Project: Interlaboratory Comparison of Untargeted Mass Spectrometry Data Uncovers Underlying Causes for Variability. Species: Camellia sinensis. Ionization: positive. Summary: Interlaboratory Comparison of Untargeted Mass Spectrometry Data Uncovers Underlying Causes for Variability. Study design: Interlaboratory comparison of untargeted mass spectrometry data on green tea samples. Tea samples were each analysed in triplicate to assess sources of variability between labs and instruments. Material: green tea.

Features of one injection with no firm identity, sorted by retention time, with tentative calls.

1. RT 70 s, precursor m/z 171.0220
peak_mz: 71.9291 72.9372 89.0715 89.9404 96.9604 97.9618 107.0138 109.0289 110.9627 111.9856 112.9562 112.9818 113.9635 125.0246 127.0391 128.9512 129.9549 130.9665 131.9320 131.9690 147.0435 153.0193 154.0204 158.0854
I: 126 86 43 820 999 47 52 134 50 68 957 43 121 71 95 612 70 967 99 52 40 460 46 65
Reads as inorganic or metal-containing ion. (p = 0.80)

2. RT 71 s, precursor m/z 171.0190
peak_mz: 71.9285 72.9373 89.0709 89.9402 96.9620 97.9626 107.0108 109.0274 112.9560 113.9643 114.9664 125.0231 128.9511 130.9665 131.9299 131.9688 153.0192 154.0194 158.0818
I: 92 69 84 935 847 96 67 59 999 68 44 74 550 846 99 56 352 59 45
Reads as inorganic or metal-containing ion. (p = 0.80)

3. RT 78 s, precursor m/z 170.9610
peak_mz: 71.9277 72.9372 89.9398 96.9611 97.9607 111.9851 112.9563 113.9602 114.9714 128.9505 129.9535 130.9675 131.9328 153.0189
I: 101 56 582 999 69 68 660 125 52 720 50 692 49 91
Reads as inorganic or metal-containing ion. (p = 0.80)

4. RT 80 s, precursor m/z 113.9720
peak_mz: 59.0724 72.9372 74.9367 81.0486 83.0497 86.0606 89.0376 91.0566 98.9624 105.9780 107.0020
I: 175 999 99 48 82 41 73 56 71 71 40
Reads as inorganic or metal-containing ion. (p = 0.80)

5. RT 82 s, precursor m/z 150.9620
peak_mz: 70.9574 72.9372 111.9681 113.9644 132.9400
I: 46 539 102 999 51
Reads as inorganic or metal-containing ion. (p = 0.80)

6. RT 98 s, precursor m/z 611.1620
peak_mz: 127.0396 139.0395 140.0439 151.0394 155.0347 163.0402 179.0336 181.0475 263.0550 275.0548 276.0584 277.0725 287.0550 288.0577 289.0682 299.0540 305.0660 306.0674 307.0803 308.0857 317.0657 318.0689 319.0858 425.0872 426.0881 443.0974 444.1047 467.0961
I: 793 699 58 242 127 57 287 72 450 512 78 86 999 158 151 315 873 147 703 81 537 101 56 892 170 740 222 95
assignment: [C6H7O3+] [C7H7O3+] - [C8H7O3+] [C7H7O4+] [C9H7O3+] [C9H7O4+] - [C13H11O6+] [C14H11O6+] - [C14H13O6+] [C15H11O6+] - [C15H13O6+] [C16H11O6+] [C15H13O7+] - [C15H15O7+] - [C16H13O7+] - [C9H19O12+] - - [C22H19O10+ loss of C5H12O6] - [C24H19O10+ loss of C3H12O6]
Tentative composition C27H31O16+. This scan alone may not settle the call. (p = 0.88)

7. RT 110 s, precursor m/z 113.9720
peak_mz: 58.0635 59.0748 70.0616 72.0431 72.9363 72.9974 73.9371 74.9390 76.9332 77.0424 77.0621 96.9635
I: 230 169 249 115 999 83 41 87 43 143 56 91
Reads as inorganic or metal-containing ion. This scan alone may not settle the call. (p = 0.78)

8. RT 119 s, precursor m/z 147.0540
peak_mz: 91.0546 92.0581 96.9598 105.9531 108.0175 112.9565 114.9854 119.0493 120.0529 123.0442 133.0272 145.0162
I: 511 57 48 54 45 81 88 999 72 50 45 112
Tentative composition C8H7N2O+. This scan alone may not settle the call.
